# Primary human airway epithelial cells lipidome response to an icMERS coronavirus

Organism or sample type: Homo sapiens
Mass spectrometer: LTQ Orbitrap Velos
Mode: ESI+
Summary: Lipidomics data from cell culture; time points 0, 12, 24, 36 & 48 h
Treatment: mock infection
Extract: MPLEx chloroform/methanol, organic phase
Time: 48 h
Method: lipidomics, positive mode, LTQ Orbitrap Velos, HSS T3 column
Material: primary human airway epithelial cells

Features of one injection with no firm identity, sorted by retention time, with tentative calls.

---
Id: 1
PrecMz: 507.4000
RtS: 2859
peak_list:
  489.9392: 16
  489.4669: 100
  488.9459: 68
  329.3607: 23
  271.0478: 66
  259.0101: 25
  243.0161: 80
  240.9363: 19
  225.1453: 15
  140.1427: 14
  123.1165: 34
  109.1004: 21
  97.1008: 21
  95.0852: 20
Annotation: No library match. Formula: undetermined. Fragments with one fitting formula: 140.1427 C9H18N+, 123.1165 C9H15+, 109.1004 C8H13+, 97.1008 C7H13+, 95.0852 C7H11+.

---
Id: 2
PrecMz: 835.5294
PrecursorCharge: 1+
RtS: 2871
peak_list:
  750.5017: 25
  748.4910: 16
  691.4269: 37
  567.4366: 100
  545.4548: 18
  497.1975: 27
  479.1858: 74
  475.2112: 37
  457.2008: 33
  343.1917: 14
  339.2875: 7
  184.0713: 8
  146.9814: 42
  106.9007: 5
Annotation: A weak lead: PI 34:2, C43H79O13P, [M+H]+. Another ion of the same compound would help confirm this.
Peak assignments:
  339.2875 C21H39O3+
  479.1858 C17H36O13P+
  545.4548 C35H61O4+
  567.4366 C30H64O7P+
  748.4910 C39H73O11P+•

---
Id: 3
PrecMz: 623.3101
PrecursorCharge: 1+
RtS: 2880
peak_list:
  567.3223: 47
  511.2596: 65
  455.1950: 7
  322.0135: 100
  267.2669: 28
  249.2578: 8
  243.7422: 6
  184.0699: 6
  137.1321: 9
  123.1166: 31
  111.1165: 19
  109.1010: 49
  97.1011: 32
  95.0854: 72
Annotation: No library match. Formula: undetermined. Fragments with one fitting formula: 137.1321 C10H17+, 123.1166 C9H15+, 111.1165 C8H15+, 109.1010 C8H13+, 97.1011 C7H13+, 95.0854 C7H11+.

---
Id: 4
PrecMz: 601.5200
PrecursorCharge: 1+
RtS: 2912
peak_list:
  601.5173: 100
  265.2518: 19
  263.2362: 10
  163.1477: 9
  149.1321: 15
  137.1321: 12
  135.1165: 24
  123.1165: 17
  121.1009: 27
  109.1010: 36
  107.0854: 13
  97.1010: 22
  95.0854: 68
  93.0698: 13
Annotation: Likely formula C39H70O5 ([M+H-H2O]+, ion C39H69O4+).
Peak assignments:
  93.0698 C7H9+
  95.0854 C7H11+
  97.1010 C7H13+
  107.0854 C8H11+
  109.1010 C8H13+
  121.1009 C9H13+
  123.1165 C9H15+
  135.1165 C10H15+
  137.1321 C10H17+
  149.1321 C11H17+
  163.1477 C12H19+
  263.2362 C18H31O+
  265.2518 C18H33O+
  601.5173 C39H69O4+ precursor

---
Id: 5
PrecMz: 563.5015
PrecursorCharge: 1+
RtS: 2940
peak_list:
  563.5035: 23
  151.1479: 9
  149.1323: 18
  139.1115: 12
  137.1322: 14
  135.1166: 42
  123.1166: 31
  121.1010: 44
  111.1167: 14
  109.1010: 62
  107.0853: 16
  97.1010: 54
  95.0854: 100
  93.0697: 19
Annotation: Best ion formula, uncertain: C36H67O4+.
Peak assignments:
  93.0697 C7H9+
  95.0854 C7H11+
  97.1010 C7H13+
  107.0853 C8H11+
  109.1010 C8H13+
  111.1167 C8H15+
  121.1010 C9H13+
  123.1166 C9H15+
  135.1166 C10H15+
  137.1322 C10H17+
  139.1115 C9H15O+
  149.1323 C11H17+
  151.1479 C11H19+
  563.5035 C36H67O4+ precursor

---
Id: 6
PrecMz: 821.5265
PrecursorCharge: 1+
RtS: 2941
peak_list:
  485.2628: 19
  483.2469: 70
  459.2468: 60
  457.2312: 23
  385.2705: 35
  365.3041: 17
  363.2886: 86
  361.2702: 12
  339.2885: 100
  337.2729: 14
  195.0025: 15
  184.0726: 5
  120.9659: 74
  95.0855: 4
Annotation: Best ion formula, uncertain: C44H79NaO10P+.
Peak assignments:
  95.0855 C7H11+
  195.0025 C3H9NaO6P+
  337.2729 C21H37O3+
  339.2885 C21H39O3+
  361.2702 C21H38NaO3+
  363.2886 C23H39O3+
  365.3041 C23H41O3+
  457.2312 C21H39NaO7P+
  459.2468 C21H41NaO7P+
  483.2469 C23H41NaO7P+
  485.2628 C23H43NaO7P+

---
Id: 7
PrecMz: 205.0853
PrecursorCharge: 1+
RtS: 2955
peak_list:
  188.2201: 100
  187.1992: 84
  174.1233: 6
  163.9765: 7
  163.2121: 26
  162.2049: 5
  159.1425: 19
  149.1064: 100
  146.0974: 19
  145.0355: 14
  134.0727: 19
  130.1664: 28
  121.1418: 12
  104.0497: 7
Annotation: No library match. Formula: undetermined.

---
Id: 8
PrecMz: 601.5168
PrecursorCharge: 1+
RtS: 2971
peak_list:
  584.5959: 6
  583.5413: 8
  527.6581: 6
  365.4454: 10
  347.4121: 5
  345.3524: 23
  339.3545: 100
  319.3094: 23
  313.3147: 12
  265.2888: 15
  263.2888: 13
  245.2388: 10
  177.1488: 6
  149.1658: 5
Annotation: The ion is C39H69O4+. A better scan would help confirm this. Some main peaks are unassigned, so the spectrum may be mixed.

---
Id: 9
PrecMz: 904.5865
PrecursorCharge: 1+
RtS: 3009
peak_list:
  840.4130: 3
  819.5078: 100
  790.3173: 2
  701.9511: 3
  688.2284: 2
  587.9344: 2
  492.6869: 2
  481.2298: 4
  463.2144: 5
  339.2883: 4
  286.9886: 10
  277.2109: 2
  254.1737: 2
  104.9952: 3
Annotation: Best ion formula, uncertain: C47H87NO13P+. Another ion of the same compound would help confirm this.

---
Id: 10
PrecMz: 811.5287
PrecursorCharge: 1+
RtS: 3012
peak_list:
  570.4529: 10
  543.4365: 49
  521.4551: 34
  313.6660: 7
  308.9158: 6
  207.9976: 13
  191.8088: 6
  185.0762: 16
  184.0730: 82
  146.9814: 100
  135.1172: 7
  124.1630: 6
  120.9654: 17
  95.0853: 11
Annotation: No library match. Formula: undetermined. Fragments with one fitting formula: 135.1172 C10H15+, 95.0853 C7H11+.

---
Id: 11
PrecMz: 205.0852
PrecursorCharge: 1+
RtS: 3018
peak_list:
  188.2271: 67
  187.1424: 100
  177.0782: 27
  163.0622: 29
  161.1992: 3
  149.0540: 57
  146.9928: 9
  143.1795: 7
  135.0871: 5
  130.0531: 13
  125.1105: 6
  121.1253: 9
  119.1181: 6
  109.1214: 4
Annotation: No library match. Formula: undetermined. Mass differences fit C2H5NO2 to 130.0531.

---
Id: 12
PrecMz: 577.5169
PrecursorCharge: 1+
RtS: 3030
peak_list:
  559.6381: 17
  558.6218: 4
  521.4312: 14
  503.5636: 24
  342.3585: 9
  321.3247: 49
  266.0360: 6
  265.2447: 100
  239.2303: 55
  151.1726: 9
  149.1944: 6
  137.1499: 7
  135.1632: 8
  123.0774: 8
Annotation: The ion is C37H69O4+. A better scan would help confirm this.

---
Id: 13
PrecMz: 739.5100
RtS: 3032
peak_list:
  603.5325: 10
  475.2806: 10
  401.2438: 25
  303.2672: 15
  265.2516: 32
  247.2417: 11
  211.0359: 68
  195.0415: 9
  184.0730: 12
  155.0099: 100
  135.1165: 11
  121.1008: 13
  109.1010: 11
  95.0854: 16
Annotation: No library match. Tentative formulas, best first: C43H72NaO8+ 0.09. Fragments with one fitting formula: 135.1165 C10H15+, 121.1008 C9H13+, 109.1010 C8H13+, 95.0854 C7H11+.

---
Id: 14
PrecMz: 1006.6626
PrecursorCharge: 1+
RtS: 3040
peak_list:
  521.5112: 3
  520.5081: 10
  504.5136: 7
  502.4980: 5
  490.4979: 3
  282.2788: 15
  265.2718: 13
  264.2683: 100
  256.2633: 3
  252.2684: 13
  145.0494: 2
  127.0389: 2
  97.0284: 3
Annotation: Tentatively iGb3Cer d18:1/16:0, CCCCCCCCCCCCCC=CC(O)C(COC1OC(CO)C(OC2OC(CO)C(O)C(OC3OC(CO)C(O)C(O)C3O)C2O)C(O)C1O)NC(=O)CCCCCCCCCCCCCCC or a related isomer (C52H97NO18, [M+H-H2O]+).
Candidates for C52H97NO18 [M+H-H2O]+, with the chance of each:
  CCCCCCCCCCCCCC=CC(O)C(COC1OC(CO)C(OC2OC(CO)C(OC3OC(CO)C(O)C(O)C3O)C(O)C2O)C(O)C1O)NC(=O)CCCCCCCCCCCCCCC, p=0.24
  iGb3Cer d18:1/16:0, CCCCCCCCCCCCCC=CC(O)C(COC1OC(CO)C(OC2OC(CO)C(O)C(OC3OC(CO)C(O)C(O)C3O)C2O)C(O)C1O)NC(=O)CCCCCCCCCCCCCCC, p=0.06
  CCCCCCCCCCCCCC=CC(O)C(COC1OC(COC2OC(COC3OC(CO)C(O)C(O)C3O)C(O)C(O)C2O)C(O)C(O)C1O)NC(=O)CCCCCCCCCCCCCCC, p=0.04
  not listed, p=0.66
Peak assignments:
  252.2684 C17H34N+
  264.2683 C18H34N+
  282.2788 C18H36NO+
  502.4980 C34H64NO+
  504.5136 C34H66NO+

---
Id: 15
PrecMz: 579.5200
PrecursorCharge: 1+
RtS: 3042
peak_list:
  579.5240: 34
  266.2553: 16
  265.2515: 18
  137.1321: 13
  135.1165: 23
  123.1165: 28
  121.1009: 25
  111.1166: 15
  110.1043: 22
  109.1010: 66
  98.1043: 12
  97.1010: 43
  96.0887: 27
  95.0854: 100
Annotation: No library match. Formula: undetermined. Fragments with one fitting formula: 137.1321 C10H17+, 135.1165 C10H15+, 123.1165 C9H15+, 121.1009 C9H13+, 111.1166 C8H15+, 109.1010 C8H13+, 97.1010 C7H13+, 95.0854 C7H11+.

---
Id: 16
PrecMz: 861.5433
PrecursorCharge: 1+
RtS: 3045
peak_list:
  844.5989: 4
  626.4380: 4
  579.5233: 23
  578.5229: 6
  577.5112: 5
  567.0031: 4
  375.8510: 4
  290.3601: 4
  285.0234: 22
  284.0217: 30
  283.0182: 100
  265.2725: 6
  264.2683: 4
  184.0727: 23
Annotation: Best ion formula, uncertain: C43H83NaO13P+. Likely class: Glycerophospholipids.
Peak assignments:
  184.0727 C9H12O4+•
  283.0182 C6H13NaO9P+

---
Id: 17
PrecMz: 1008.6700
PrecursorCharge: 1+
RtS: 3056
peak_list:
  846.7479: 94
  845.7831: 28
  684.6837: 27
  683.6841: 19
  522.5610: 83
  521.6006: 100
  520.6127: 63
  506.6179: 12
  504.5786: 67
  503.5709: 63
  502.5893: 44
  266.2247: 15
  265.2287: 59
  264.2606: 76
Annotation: Best ion formula, uncertain: C52H96NO17+. The selected precursor is its M+2 isotope peak.

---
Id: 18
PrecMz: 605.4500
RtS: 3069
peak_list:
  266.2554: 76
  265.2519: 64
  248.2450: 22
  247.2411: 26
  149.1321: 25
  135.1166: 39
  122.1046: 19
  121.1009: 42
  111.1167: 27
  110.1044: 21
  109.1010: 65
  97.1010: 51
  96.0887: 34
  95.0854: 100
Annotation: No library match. Formula: undetermined. Fragments with one fitting formula: 149.1321 C11H17+, 135.1166 C10H15+, 121.1009 C9H13+, 111.1167 C8H15+, 109.1010 C8H13+, 97.1010 C7H13+, 95.0854 C7H11+.

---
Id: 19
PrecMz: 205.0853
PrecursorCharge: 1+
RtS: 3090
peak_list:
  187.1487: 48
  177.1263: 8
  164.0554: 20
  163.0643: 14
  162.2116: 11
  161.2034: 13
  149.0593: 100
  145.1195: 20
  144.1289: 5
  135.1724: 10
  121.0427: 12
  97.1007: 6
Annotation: Best ion formula, uncertain: C12H13O3+. Some main peaks are unassigned, so the spectrum may be mixed.

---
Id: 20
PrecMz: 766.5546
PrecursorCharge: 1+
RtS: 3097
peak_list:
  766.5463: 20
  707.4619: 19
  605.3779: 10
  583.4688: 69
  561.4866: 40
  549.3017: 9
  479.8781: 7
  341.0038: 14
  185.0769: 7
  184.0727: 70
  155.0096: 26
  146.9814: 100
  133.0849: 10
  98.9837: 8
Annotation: Best ion formula, uncertain: C40H81NO10P+. A better scan would help confirm this.
Peak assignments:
  98.9837 H4O4P+
  155.0096 C3H8O5P+
  184.0727 C5H15NO4P+

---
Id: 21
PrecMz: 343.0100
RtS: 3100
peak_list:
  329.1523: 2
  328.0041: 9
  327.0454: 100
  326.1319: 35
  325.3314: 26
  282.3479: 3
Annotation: Reads as inorganic or metal-containing ion. A better scan would help confirm this.

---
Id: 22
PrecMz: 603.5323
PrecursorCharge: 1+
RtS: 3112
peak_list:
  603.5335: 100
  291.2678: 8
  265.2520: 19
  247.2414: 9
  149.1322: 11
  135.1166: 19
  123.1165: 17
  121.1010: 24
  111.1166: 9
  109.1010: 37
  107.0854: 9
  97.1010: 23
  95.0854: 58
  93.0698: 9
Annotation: Likely formula C39H72O5 ([M+H-H2O]+, ion C39H71O4+). Likely class: Glycerolipids.
Peak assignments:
  93.0698 C7H9+
  95.0854 C7H11+
  97.1010 C7H13+
  107.0854 C8H11+
  109.1010 C8H13+
  111.1166 C8H15+
  121.1010 C9H13+
  123.1165 C9H15+
  135.1166 C10H15+
  149.1322 C11H17+
  247.2414 C18H31+
  265.2520 C18H33O+
  291.2678 C20H35O+
  603.5335 C39H71O4+ precursor

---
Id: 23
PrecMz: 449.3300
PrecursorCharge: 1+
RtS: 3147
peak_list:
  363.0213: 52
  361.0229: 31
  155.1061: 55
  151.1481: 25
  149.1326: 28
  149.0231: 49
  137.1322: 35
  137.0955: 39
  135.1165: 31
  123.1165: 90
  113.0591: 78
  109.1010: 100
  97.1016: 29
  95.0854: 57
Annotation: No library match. Formula: undetermined. Fragments with one fitting formula: 151.1481 C11H19+, 149.1326 C11H17+, 137.1322 C10H17+, 135.1165 C10H15+, 123.1165 C9H15+, 109.1010 C8H13+, 97.1016 C7H13+, 95.0854 C7H11+.

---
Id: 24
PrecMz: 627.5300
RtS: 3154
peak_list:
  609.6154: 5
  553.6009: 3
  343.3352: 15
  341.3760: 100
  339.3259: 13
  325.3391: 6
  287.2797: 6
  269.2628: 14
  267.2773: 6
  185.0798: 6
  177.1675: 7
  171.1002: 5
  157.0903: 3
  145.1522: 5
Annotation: Best ion formula, uncertain: C41H71O4+.
Peak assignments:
  185.0798 C9H13O4+
  339.3259 C22H43O2+
  341.3760 C23H49O+
  343.3352 C25H43+

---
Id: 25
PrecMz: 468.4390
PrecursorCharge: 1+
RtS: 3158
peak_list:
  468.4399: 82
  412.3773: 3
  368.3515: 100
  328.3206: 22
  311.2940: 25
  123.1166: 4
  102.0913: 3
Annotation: Tentatively CCCCCCCCCCCCCCCCCC(=O)OCCN1C(C)(C)CC(O)CC1(C)C or a related isomer (C29H57NO3, [M+H]+). Likely class: Fatty Acyls.
Candidates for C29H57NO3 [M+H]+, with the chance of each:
  CCCCCCCCCCCCCCCCCC(=O)OCCN1C(C)(C)CC(O)CC1(C)C, p=0.69
  not listed, p=0.31
Peak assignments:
  123.1166 C9H15+
  311.2940 C20H39O2+
  328.3206 C20H42NO2+
  368.3515 C23H46NO2+
  468.4399 C29H58NO3+ precursor

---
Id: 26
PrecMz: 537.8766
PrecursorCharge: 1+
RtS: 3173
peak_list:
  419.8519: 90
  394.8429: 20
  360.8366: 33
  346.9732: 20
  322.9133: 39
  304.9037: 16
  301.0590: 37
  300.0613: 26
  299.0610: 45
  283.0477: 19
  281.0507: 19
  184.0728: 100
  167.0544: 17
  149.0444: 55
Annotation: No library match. Formula: undetermined.

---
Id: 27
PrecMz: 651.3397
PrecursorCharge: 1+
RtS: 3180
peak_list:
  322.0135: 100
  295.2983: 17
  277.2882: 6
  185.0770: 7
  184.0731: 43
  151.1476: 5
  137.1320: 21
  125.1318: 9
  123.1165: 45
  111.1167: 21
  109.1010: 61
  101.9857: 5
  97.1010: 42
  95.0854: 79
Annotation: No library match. Formula: undetermined. Fragments with one fitting formula: 151.1476 C11H19+, 137.1320 C10H17+, 125.1318 C9H17+, 123.1165 C9H15+, 111.1167 C8H15+, 109.1010 C8H13+, 97.1010 C7H13+, 95.0854 C7H11+.

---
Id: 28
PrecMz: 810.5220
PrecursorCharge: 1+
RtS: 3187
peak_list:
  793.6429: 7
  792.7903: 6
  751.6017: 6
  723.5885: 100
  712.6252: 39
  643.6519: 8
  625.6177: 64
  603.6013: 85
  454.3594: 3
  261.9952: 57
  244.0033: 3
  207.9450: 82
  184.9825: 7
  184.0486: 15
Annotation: The ion is C42H78NNaO10P+. A better scan would help confirm this. Some main peaks are unassigned, so the spectrum may be mixed.

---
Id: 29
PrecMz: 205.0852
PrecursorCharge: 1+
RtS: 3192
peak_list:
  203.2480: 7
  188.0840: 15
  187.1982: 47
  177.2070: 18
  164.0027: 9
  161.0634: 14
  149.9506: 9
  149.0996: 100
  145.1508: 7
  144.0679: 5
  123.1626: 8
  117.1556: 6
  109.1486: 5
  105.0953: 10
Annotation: Best ion formula, uncertain: C12H13O3+. A better scan would help confirm this. Some main peaks are unassigned, so the spectrum may be mixed.
